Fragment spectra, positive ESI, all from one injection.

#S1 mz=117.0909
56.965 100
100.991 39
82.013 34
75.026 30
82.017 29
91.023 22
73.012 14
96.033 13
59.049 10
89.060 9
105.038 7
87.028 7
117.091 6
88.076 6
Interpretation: Likely formula C6H12O2 ([M+H]+, ion C6H13O2+). Some main peaks are unassigned, so the spectrum may be mixed. RT 54 s.

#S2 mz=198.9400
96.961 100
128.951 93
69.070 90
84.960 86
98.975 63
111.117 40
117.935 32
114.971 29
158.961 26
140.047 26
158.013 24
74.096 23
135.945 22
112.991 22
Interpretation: No confident formula. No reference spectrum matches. RT 55 s.

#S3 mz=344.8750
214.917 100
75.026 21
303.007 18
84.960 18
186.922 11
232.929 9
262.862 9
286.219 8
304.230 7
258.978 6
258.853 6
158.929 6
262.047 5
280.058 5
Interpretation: Likely inorganic or metal-containing ion. Confidence 0.80. RT 55 s.

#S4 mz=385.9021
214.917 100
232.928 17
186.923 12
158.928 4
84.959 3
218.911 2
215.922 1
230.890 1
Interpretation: Likely inorganic or metal-containing ion. Confidence 0.80. RT 56 s.

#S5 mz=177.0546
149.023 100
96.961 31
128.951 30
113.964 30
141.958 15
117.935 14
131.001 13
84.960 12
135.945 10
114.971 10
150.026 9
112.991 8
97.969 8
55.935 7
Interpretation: Tentatively Monoethyl phthalate, CCOC(=O)c1ccccc1C(=O)O (C10H10O4, [M+H-H2O]+). Some main peaks are unassigned, so the spectrum may be mixed. RT 56 s.

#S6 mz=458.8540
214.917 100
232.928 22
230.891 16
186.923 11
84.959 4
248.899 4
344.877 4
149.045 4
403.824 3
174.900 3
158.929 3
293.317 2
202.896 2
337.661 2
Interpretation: Likely inorganic or metal-containing ion. Confidence 0.80. RT 56 s.

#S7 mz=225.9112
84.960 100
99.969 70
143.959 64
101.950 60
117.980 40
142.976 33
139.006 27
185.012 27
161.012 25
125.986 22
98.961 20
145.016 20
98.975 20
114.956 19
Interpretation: Likely inorganic or metal-containing ion. Confidence 0.80. RT 57 s.

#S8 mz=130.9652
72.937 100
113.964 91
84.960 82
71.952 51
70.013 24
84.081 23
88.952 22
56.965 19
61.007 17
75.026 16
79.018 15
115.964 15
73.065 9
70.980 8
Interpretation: Reads as calcium adduct ion (CaC3H2NONa+). Confidence 0.71. RT 57 s.

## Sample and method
Listed for the study as a whole: Aspergillaceae sp., Meruliaceae sp.
Acquired on: Q Exactive Plus
Material: unwetted wood shavings
Extract: 50/50 methanol/water
Title: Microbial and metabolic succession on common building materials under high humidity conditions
